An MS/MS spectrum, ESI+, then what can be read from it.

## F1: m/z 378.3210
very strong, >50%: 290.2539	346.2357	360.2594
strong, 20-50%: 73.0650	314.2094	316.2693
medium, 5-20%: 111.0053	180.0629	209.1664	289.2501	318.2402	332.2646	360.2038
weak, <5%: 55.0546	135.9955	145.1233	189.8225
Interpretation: Tentative composition C20H44NO5+. This scan alone may not settle the call. RT 1139 s.

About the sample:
Instrument: Q Exactive HF
Method: LC-HRMS Q Exactive HF, positive mode
Material: river surface water
Setting: river, Luxembourg monitoring
Extract: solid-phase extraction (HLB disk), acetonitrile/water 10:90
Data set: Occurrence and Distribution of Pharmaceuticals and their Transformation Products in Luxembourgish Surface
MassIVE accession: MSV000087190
